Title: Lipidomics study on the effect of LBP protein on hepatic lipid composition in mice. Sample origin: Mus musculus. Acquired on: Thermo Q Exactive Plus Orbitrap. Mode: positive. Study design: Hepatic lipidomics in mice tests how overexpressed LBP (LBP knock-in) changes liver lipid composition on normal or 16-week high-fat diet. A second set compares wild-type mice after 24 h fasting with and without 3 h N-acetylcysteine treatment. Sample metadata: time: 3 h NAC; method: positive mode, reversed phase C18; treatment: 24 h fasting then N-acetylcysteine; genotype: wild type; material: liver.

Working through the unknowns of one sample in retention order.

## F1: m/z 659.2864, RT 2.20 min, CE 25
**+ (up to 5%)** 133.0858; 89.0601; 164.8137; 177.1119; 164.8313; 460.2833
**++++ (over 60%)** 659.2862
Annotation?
Tentative composition C33H50NaO8P2+. Another ion of the same compound would help confirm this.

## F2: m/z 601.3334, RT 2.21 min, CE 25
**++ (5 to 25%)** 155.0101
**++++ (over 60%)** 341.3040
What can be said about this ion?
Ion formula C27H54O12P+; adduct and structure open.

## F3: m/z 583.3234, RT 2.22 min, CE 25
**+ (up to 5%)** 83.0858 [C6H11+]
**++ (5 to 25%)** 98.9844 [H4O4P+]; 317.0619; 95.0858 [C7H11+]; 267.2677 [C18H35O+]; 527.1854; 97.1014 [C7H13+]; 421.2710 [C21H42O6P+]; 109.1012 [C8H13+]; 81.0704 [C6H9+]; 85.1016 [C6H13+]; 429.3214 [C24H45O6+]
**++++ (over 60%)** 155.0101 [C3H8O5P+]; 341.3043 [C21H41O3+]
What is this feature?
Probably LPI 18:0, C27H53O12P, as [M+H-H2O]+.

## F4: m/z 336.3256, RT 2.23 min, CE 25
**++ (5 to 25%)** 121.1011 [C9H13+]; 133.0857
**+++ (25 to 60%)** 81.0702 [C6H9+]; 109.1014 [C8H13+]; 83.0860 [C6H11+]; 123.1170 [C9H15+]; 97.1015 [C7H13+]; 85.1017 [C6H13+]
**++++ (over 60%)** 319.2994 [C22H39O+ (loss of NH3)]; 89.0601; 151.0959; 336.3285 [C22H42NO+ (precursor)]; 95.0859 [C7H11+]; 301.2883 [C22H37+ (loss of H2O + NH3)]
Which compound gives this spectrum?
Tentative composition C22H42NO+.

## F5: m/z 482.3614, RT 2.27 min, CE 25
**+ (up to 5%)** 86.0968 [C5H12N+]
**++ (5 to 25%)** 184.0729 [C5H15NO4P+]; 341.2950; 283.1744; 133.0857; 89.0601
**+++ (25 to 60%)** 482.3594 [C24H53NO6P+ (precursor)]
**++++ (over 60%)** 104.1072 [C5H14NO+]
Annotation?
A weak lead: LPC O-16:0, C24H52NO6P, [M+H]+.

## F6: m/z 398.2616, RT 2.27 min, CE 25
**++ (5 to 25%)** 269.1099; 172.1151 [C9H18NS+]; 211.1354
**++++ (over 60%)** 227.0632 [C13H11N2S+]
Identity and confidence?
Tentative composition C24H36N3S+.
Chance of each structure for C24H35N3S [M+H]+: 10% CCCCN(CCCC)C(=S)Nc1ccc(N(c2ccccc2)C(C)C)cc1 (in silico); 90% other

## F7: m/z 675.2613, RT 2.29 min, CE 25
**++ (5 to 25%)** 323.1841; 267.1214; 528.3047; 324.1851; 472.2403; 268.1251; 415.1738; 416.1796; 184.0719; 434.1875; 490.2480; 433.1837
**++++ (over 60%)** 675.2603 [C33H50KO8P2+ (precursor)]; 119.0856 [C9H11+]
Identity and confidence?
[M+K]+ of C33H50O8P2; best candidate, uncertain: CC(C)(C)c1ccc(OP2(=O)OCC3(CO2)COP(=O)(Oc2ccc(C(C)(C)C)cc2C(C)(C)C)OC3)c(C(C)(C)C)c1. Another ion of the same compound would help confirm this.

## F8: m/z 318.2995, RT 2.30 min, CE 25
**+ (up to 5%)** 228.0919; 300.2883; 301.2106
**++ (5 to 25%)** 256.2630 [C16H34NO+ (loss of C2H6O2)]
**++++ (over 60%)** 318.2996 [C18H40NO3+ (precursor)]
Identity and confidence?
Ion formula C18H40NO3+; adduct and structure open. This scan alone may not settle the call.

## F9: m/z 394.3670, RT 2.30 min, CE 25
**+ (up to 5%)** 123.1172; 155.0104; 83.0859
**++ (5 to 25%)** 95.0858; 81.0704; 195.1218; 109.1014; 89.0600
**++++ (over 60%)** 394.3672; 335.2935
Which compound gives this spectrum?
Likely formula C25H48NO2 ([M]+, ion C25H48NO2+).

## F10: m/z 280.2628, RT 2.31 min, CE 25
**++ (5 to 25%)** 83.0860 [C6H11+]; 123.1167 [C9H15+]; 165.1634 [C12H21+]; 97.1013 [C7H13+]; 161.1322; 149.1323 [C11H17+]; 133.1006 [C10H13+]; 121.1013 [C9H13+]
**+++ (25 to 60%)** 95.0858 [C7H11+]; 81.0704 [C6H9+]; 109.1012 [C8H13+]
**++++ (over 60%)** 263.2363 [C18H31O+ (loss of NH3)]; 280.2629 [C18H34NO+ (precursor)]; 245.2259 [C18H29+ (loss of H2O + NH3)]
Annotation?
Probably FA 18:2 amide, C18H33NO, as [M+H]+.

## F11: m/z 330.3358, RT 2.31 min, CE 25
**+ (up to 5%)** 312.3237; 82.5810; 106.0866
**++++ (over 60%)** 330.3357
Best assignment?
Ion formula C20H44NO2+; adduct and structure open. This scan alone may not settle the call.

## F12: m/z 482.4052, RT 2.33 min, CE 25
**+ (up to 5%)** 86.0968
**++ (5 to 25%)** 184.0730; 283.1743 [C12H27O7+]; 133.0857; 89.0601; 341.2949
**++++ (over 60%)** 104.1072
What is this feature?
Tentative composition C25H56NO7+. The spectrum may be mixed.

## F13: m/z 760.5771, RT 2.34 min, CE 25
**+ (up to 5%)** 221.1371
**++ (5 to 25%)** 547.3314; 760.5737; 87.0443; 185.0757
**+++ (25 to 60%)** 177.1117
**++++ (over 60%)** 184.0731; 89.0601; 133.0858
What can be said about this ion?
Probably PC 34:2, C42H80NO8P, as [M+H]+. The selected precursor is its M+2 isotope peak.

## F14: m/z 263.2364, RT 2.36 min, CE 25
**++ (5 to 25%)** 109.1013 [C8H13+]; 123.1168 [C9H15+]; 135.1164 [C10H15+]; 121.1010 [C9H13+]; 175.1477 [C13H19+ (loss of C5H12O)]; 137.1318 [C10H17+]; 93.0701 [C7H9+]; 147.1160; 161.1321 [C12H17+]; 133.1008 [C10H13+]
**+++ (25 to 60%)** 245.2255; 95.0857 [C7H11+]; 81.0703 [C6H9+]
**++++ (over 60%)** 263.2362 [C18H31O+ (precursor)]
Best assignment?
Ion formula C18H31O+; adduct and structure open.

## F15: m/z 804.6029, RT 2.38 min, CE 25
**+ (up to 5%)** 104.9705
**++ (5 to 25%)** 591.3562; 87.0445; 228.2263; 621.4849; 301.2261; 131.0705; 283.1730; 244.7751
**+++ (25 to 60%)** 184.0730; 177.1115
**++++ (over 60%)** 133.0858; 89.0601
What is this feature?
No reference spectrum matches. No confident formula. Low-mass fragments fit 131.0705 C6H11O3+, 89.0601 C4H9O2+, 87.0445 C4H7O2+. Possible markers: 89.0601 (polyethylene glycol unit).
